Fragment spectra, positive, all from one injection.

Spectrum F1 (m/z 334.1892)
334.188	92	C15H28NO7+ (precursor)
171.103	113	C9H15O3+
169.087	104	C9H13O3+
149.061	155	C9H9O2+
131.071	220	C6H11O3+
123.081	138	C8H11O+
121.066	94	C8H9O+
115.076	199	C6H11O2+
113.061	500	C6H9O2+
111.082	152	C7H11O+
111.045	109	C6H7O2+
109.066	154	C7H9O+
101.061	529	C5H9O2+
99.045	162	C5H7O2+
97.066	999	C6H9O+
95.086	267	C7H11+
93.071	122	C7H9+
85.065	104	C5H9O+
85.029	89	C4H5O2+
81.071	205	C6H9+
79.055	208	C6H7+
73.065	100	C4H9O+
71.050	95	C4H7O+
69.070	290	C5H9+
67.055	157	C5H7+
59.050	174	C3H7O+
57.034	180	C3H5O+
55.055	164	C4H7+
Annotation: Tentative composition C15H28NO7+. The call may need more than this one scan. Confidence 0.60. Retention 5.5 min.

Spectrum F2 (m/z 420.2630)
367.250	238
295.230	255	C18H31O3+
277.219	999	C18H29O2+
275.201	328	C18H27O2+
189.114	370	C9H17O4+
173.119	229	C9H17O3+
149.025	355	C8H5O3+
131.087	232	C10H11+
125.098	326	C8H13O+
121.102	297	C9H13+
119.087	372	C9H11+
109.102	388	C8H13+
107.087	396	C8H11+
105.071	351	C8H9+
99.081	301	C6H11O+
97.102	468	C7H13+
95.086	666	C7H11+
93.071	678	C7H9+
91.055	354	C7H7+
85.102	310	C6H13+
83.086	340	C6H11+
81.071	791	C6H9+
79.055	508	C6H7+
71.086	790	C5H11+
69.070	394	C5H9+
67.055	705	C5H7+
57.071	309	C4H9+
55.055	608	C4H7+
Annotation: Likely formula C20H34O8 ([M+NH4]+, ion C20H38NO8+). This scan alone may not settle the call. Confidence 0.81. Retention 5.6 min.
Candidates for C20H34O8 [M+NH4]+, with the chance of each: 5S-HETE di-endoperoxide, CCCCCC(O)CCC1OOC(C=CC(O)CCCC(=O)O)C2CC1OO2: 12%; none of these: 88%

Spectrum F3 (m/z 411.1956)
411.193	24	C23H27N2O5+ (precursor)
393.185	32
375.174	16
291.172	195	C16H23N2O3+
286.110	155	C16H16NO4+
278.222	20
273.162	209	C16H21N2O2+
268.099	47	C16H14NO3+
250.088	21
226.089	63	C14H12NO2+
224.108	51	C15H14NO+
198.093	21
192.068	37
166.088	999	C9H12NO2+
148.077	379	C9H10NO+
121.029	187	C7H5O2+
120.082	17
119.087	15
107.086	21
107.050	19
106.066	141	C7H8N+
105.071	19
93.071	23
91.055	21
81.071	20
79.055	23
67.055	25
55.055	20
Annotation: Likely formula C23H26N2O5 ([M+H]+, ion C23H27N2O5+). Class: Benzene and substituted derivatives. Confidence 0.84. Retention 5.6 min.

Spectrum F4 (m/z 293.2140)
293.214	999	C18H29O3+ (precursor)
275.203	525	C18H27O2+ (loss of H2O)
223.135	120	C13H19O3+ (loss of C5H10)
163.113	119	C11H15O+
151.113	349	C10H15O+
149.097	146	C10H13O+
147.118	107	C11H15+
145.102	103	C11H13+
137.097	102	C9H13O+
133.102	150	C10H13+
131.087	168	C10H11+
123.082	162	C8H11O+
121.102	118	C9H13+
119.086	183	C9H11+
107.087	204	C8H11+
107.050	106	C7H7O+
105.071	227	C8H9+
95.086	250	C7H11+
95.050	577	C6H7O+
93.071	320	C7H9+
91.055	211	C7H7+
83.086	160	C6H11+
81.071	362	C6H9+
81.034	105	C5H5O+
79.055	248	C6H7+
69.071	131	C5H9+
67.055	342	C5H7+
55.055	198	C4H7+
Annotation: Composition C18H29O3+; not identified further. Class: Fatty Acyls. This scan alone may not settle the call. Confidence 0.98. Retention 5.6 min.

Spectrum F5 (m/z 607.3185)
524.722	11
357.148	13
308.990	11
291.172	366	C16H23N2O3+
273.161	41	C16H21N2O2+
231.151	12
180.104	13
168.103	23
166.088	999	C9H12NO2+
164.073	17
150.092	11
148.077	410	C9H10NO+
136.077	13
124.076	13
107.074	15
106.066	95	C7H8N+
81.071	16
Annotation: Tentative composition C33H43N4O7+. This scan alone may not settle the call. Confidence 0.85. Retention 5.6 min.

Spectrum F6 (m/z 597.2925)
500.309	57	C26H46NO6S+ (loss of H3NO3S)
482.300	176	C23H48NO5S2+
464.287	999
339.270	94
321.260	53
215.181	96	C16H23+
208.065	57	C7H14NO4S+
201.165	108	C15H21+
175.150	84	C13H19+
161.134	90	C12H17+
159.118	76	C12H15+
149.134	54	C11H17+
147.118	76	C11H15+
145.103	62	C11H13+
135.118	67	C10H15+
133.102	101	C10H13+
131.087	43	C10H11+
126.023	488	C2H8NO3S+
121.102	75	C9H13+
119.086	49	C9H11+
109.102	89	C8H13+
107.086	94	C8H11+
95.086	70	C7H11+
93.071	90	C7H9+
91.055	39
85.066	41	C5H9O+
81.071	122	C6H9+
55.055	44	C4H7+
Annotation: Likely Taurochenodeoxycholic acid 3-sulfate, CC(CCC(=O)NCCS(=O)(=O)O)C1CCC2C3C(O)CC4CC(OS(=O)(=O)O)CCC4(C)C3CCC12C or a close isomer (C26H45NO9S2, [M+NH4]+). Confidence 0.88. Retention 5.6 min.
Candidates for C26H45NO9S2 [M+NH4]+, with the chance of each: Taurochenodeoxycholic acid 3-sulfate, CC(CCC(=O)NCCS(=O)(=O)O)C1CCC2C3C(O)CC4CC(OS(=O)(=O)O)CCC4(C)C3CCC12C: 25%; Taurochenodeoxycholic acid 7-sulfate, CC(CCC(=O)NCCS(=O)(=O)O)C1CCC2C3C(OS(=O)(=O)O)CC4CC(O)CCC4(C)C3CCC12C: 12%; taurodeoxycholic acid 3-sulfate, CC(CCC(=O)NCCS(=O)(=O)O)C1CCC2C3CCC4CC(OS(=O)(=O)O)CCC4(C)C3CC(O)C12C: 9%; none of these: 54%

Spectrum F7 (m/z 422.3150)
295.229	328	C18H31O3+
277.218	953	C18H29O2+
269.177	225
229.145	263	C12H21O4+
215.166	254	C12H23O3+
195.139	358	C12H19O2+
189.114	489	C9H17O4+
177.128	200	C12H17O+
173.119	502	C9H17O3+
155.108	211	C9H15O2+
151.113	338	C10H15O+
125.097	438	C8H13O+
123.118	379	C9H15+
109.102	399	C8H13+
107.087	280	C8H11+
99.081	391	C6H11O+
97.102	646	C7H13+
95.086	377	C7H11+
93.071	406	C7H9+
91.055	224	C7H7+
83.086	379	C6H11+
81.071	999	C6H9+
79.055	338	C6H7+
71.086	354	C5H11+
69.071	285	C5H9+
67.055	945	C5H7+
57.034	327	C3H5O+
55.055	476	C4H7+
Annotation: Probably MG 18:1;O3, C21H40O7, as [M+NH4]+. This scan alone may not settle the call. Confidence 0.77. Retention 5.6 min.

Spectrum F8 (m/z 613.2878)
516.304	171	C26H46NO7S+ (loss of H3NO3S)
498.292	425	C23H48NO6S2+
480.281	557
462.271	999
337.255	327
319.245	187
227.181	82	C17H23+
227.146	153
213.165	91	C16H21+
209.134	202
208.066	155	C7H14NO4S+
199.150	115	C15H19+
185.134	96	C14H17+
183.118	61	C14H15+
171.118	77	C13H15+
159.118	125	C12H15+
157.103	138	C12H13+
147.118	68	C11H15+
145.102	108	C11H13+
133.102	76	C10H13+
131.086	68	C10H11+
126.023	689	C2H8NO3S+
119.087	84	C9H11+
107.086	94	C8H11+
105.071	111	C8H9+
95.086	83	C7H11+
93.071	85	C7H9+
81.071	97	C6H9+
Annotation: [M+NH4]+ of C26H45NO10S2; a weak lead is 3-Sulfocholyltaurine, CC(CCC(=O)NCCS(=O)(=O)O)C1CCC2C3C(O)CC4CC(OS(=O)(=O)O)CCC4(C)C3CC(O)C12C or something close to it. Confidence 0.52. Retention 5.6 min.
Candidates for C26H45NO10S2 [M+NH4]+, with the chance of each: 3-Sulfocholyltaurine, CC(CCC(=O)NCCS(=O)(=O)O)C1CCC2C3C(O)CC4CC(OS(=O)(=O)O)CCC4(C)C3CC(O)C12C: 26%; CC(CCC(=O)NCCS(=O)(=O)O)C1CCC2C3C(OS(=O)(=O)O)CC4CC(O)CCC4(C)C3CC(O)C12C: 16%; none of these: 58%

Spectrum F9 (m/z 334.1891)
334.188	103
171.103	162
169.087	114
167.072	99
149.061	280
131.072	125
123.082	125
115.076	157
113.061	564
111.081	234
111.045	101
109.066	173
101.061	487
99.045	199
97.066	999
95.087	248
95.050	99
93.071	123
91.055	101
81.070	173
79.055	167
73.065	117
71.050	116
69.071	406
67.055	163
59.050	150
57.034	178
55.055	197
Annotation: By mass alone: 69.071 C5H9+, 59.050 C3H7O+, 57.034 C3H5O+, 55.055 C4H7+. Candidate ion formulas, none certain: C15H28NO7+ (100% of fragment height). Retention 5.6 min.

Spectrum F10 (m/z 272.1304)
272.130	999	C16H18NO3+ (precursor)
257.107	73
255.125	11
254.120	110	C16H16NO2+ (loss of H2O)
236.109	14	C16H14NO+ (loss of 2 H2O)
226.124	24	C15H16NO+ (loss of CH2O2)
213.116	28
212.109	108	C14H14NO+ (loss of C2H4O2)
208.114	8	C15H14N+ (loss of CH2O2 + H2O)
200.109	16	C13H14NO+ (loss of C3H4O2)
199.101	26
198.094	38	C13H12NO+ (loss of C3H6O2)
197.085	27
196.114	60	C14H14N+ (loss of C2H4O3)
195.105	16
195.082	10	C14H11O+ (loss of C2H7NO2)
194.099	35	C14H12N+ (loss of C2H6O3)
184.077	15	C12H10NO+ (loss of C4H8O2)
179.095	30
166.088	13	C9H12NO2+
161.085	11
134.098	61	C9H12N+
121.102	9	C9H13+
120.082	107	C8H10N+
111.045	14	C6H7O2+
109.066	8	C7H9O+
107.050	20	C7H7O+
79.055	11	C6H7+
Annotation: Composition C16H18NO3+; not identified further. This scan alone may not settle the call. Confidence 0.95. Retention 5.6 min.

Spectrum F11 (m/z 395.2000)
395.199	999	C23H27N2O4+ (precursor)
289.157	26
272.130	818	C16H18NO3+
271.122	973
270.115	52	C16H16NO3+
255.090	35
254.120	90	C16H16NO2+
236.109	25
229.135	22
226.124	374	C15H16NO+
212.109	320	C14H14NO+
211.101	50
210.093	25
198.093	147	C13H12NO+
197.084	44
196.114	29
194.097	24
150.093	25
124.077	206	C7H10NO+
121.090	39
120.082	157	C8H10N+
108.082	21
107.050	46	C7H7O+
106.066	21
96.082	69	C6H10N+
93.071	22
81.070	30
79.055	37
Annotation: Tentative composition C23H27N2O4+. This scan alone may not settle the call. Confidence 0.83. Retention 5.6 min.

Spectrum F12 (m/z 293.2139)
293.213	999	C18H29O3+ (precursor)
275.202	361	C18H27O2+ (loss of H2O)
163.113	158	C11H15O+
159.119	97	C12H15+
151.113	360	C10H15O+
145.103	103	C11H13+
137.097	101	C9H13O+
133.102	116	C10H13+
123.081	113	C8H11O+
121.102	115	C9H13+
119.087	161	C9H11+
109.102	98	C8H13+
109.066	125	C7H9O+
107.086	186	C8H11+
105.071	139	C8H9+
97.065	150	C6H9O+
95.086	208	C7H11+
95.050	523	C6H7O+
93.071	187	C7H9+
91.055	186	C7H7+
83.086	117	C6H11+
81.071	205	C6H9+
81.034	151	C5H5O+
79.055	227	C6H7+
69.071	176	C5H9+
67.055	263	C5H7+
55.055	295	C4H7+
55.018	118	C3H3O+
Annotation: Composition C18H29O3+; not identified further. Class: Fatty Acyls. This scan alone may not settle the call. Confidence 0.98. Retention 5.6 min.

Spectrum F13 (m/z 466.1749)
267.089	249	C13H15O6+
249.078	24
231.067	30
127.040	95	C6H7O3+
123.081	14
123.045	16
107.086	14
107.050	344	C7H7O+
105.071	12
105.034	999	C7H5O+
99.045	21
97.066	12
97.029	25
95.086	17
95.050	27
93.071	15
91.055	13
81.071	23
79.055	35
77.039	16
69.034	91	C4H5O+
67.055	12
55.055	12
Annotation: Likely formula C22H24O10 ([M+NH4]+, ion C22H28NO10+). This scan alone may not settle the call. Confidence 0.86. Retention 5.7 min.

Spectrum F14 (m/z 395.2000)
395.199	899	C23H27N2O4+ (precursor)
289.156	21
272.130	714	C16H18NO3+
271.122	999
270.114	63	C16H16NO3+
255.092	50
254.119	86	C16H16NO2+
236.108	38
226.124	515	C15H16NO+
212.109	337	C14H14NO+
211.101	40
210.093	27
198.093	158	C13H12NO+
197.085	35
196.115	32
194.098	24
164.072	22
150.093	19
133.090	20
132.082	20
124.077	238	C7H10NO+
121.090	56
120.082	156	C8H10N+
108.082	17
107.050	45	C7H7O+
96.082	29
81.070	26
79.055	22
Annotation: Tentative composition C23H27N2O4+. This scan alone may not settle the call. Confidence 0.84. Retention 5.7 min.

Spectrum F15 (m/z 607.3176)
607.317	19	C33H43N4O7+ (precursor)
359.162	14
301.160	11
291.173	378	C16H23N2O3+
273.162	55	C16H21N2O2+
180.103	13
166.088	999	C9H12NO2+
164.072	15
149.085	13
148.077	421	C9H10NO+
124.077	12
106.066	93	C7H8N+
Annotation: Tentative composition C33H43N4O7+. Class: Tetrapyrroles and derivatives. This scan alone may not settle the call. Confidence 0.85. Retention 5.7 min.

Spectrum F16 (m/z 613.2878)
516.303	191	C26H46NO7S+ (loss of H3NO3S)
498.292	436	C23H48NO6S2+
480.282	596
462.271	999
337.255	381
319.245	221
227.180	103	C17H23+
227.145	185	C16H19O+
213.166	139	C16H21+
209.134	240
208.066	168	C7H14NO4S+
199.149	146	C15H19+
185.134	106	C14H17+
183.118	89	C14H15+
171.118	90	C13H15+
159.118	122	C12H15+
157.103	133	C12H13+
145.103	115	C11H13+
143.087	78	C11H11+
133.102	90	C10H13+
131.087	79	C10H11+
126.023	723	C2H8NO3S+
119.087	111	C9H11+
107.086	128	C8H11+
105.071	89	C8H9+
95.086	100	C7H11+
93.071	86	C7H9+
81.071	98	C6H9+
Annotation: [M+NH4]+ of C26H45NO10S2; a weak lead is 3-Sulfocholyltaurine, CC(CCC(=O)NCCS(=O)(=O)O)C1CCC2C3C(O)CC4CC(OS(=O)(=O)O)CCC4(C)C3CC(O)C12C or something close to it. Confidence 0.52. Retention 5.7 min.
Candidates for C26H45NO10S2 [M+NH4]+, with the chance of each: 3-Sulfocholyltaurine, CC(CCC(=O)NCCS(=O)(=O)O)C1CCC2C3C(O)CC4CC(OS(=O)(=O)O)CCC4(C)C3CC(O)C12C: 26%; CC(CCC(=O)NCCS(=O)(=O)O)C1CCC2C3C(OS(=O)(=O)O)CC4CC(O)CCC4(C)C3CC(O)C12C: 16%; none of these: 58%

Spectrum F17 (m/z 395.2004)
395.199	970	C23H27N2O4+ (precursor)
272.130	646	C16H18NO3+
271.122	999
270.114	60	C16H16NO3+
255.091	30
254.119	82	C16H16NO2+
236.109	41	C16H14NO+
226.124	578	C15H16NO+
212.109	321	C14H14NO+
211.100	56
210.093	26
208.114	26
198.093	194	C13H12NO+
197.085	44
196.114	26
196.077	22
189.114	24
133.090	21
125.097	23
124.077	245	C7H10NO+
121.090	53
120.082	160	C8H10N+
108.082	27
107.050	42	C7H7O+
97.102	21
81.070	30
67.055	28
55.055	22
Annotation: Likely formula C23H26N2O4 ([M+H]+, ion C23H27N2O4+). This scan alone may not settle the call. Confidence 0.73. Retention 5.8 min.

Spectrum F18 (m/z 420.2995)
385.265	270	C21H37O6+ (loss of H2O + NH3)
367.252	311	C21H35O5+ (loss of 2 H2O + NH3)
293.213	380	C18H29O3+
285.171	325
277.218	314	C18H29O2+
229.145	999	C12H21O4+
215.130	685	C11H19O4+
193.124	241	C12H17O2+
189.114	271	C9H17O4+
173.119	287	C9H17O3+
151.113	466	C10H15O+
133.102	673	C10H13+
125.097	268	C8H13O+
109.102	927	C8H13+
107.086	410	C8H11+
97.102	284	C7H13+
95.086	345	C7H11+
95.050	246	C6H7O+
93.071	360	C7H9+
91.055	338	C7H7+
83.086	306	C6H11+
81.071	569	C6H9+
81.034	269	C5H5O+
79.055	346	C6H7+
71.086	507	C5H11+
69.071	258	C5H9+
67.055	773	C5H7+
55.055	415	C4H7+
Annotation: Likely formula C21H38O7 ([M+NH4]+, ion C21H42NO7+). Confidence 0.77. Retention 5.8 min.

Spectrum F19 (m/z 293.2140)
293.214	999	C18H29O3+ (precursor)
275.203	513	C18H27O2+ (loss of H2O)
257.192	130	C18H25O+ (loss of 2 H2O)
177.129	127	C12H17O+
151.113	380	C10H15O+
149.098	148	C10H13O+
147.118	168	C11H15+
145.103	159	C11H13+
137.097	155	C9H13O+
133.102	135	C10H13+
131.087	171	C10H11+
121.102	125	C9H13+
119.086	203	C9H11+
109.102	231	C8H13+
107.087	233	C8H11+
105.071	247	C8H9+
99.081	133	C6H11O+
97.065	121	C6H9O+
95.086	457	C7H11+
95.050	511	C6H7O+
93.071	283	C7H9+
91.055	335	C7H7+
85.066	131	C5H9O+
81.071	374	C6H9+
79.055	282	C6H7+
69.071	153	C5H9+
67.055	349	C5H7+
55.055	277	C4H7+
Annotation: Composition C18H29O3+; not identified further. Class: Fatty Acyls. This scan alone may not settle the call. Confidence 0.98. Retention 5.8 min.

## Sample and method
Species: Mus musculus
MS platform: Q Exactive
Title: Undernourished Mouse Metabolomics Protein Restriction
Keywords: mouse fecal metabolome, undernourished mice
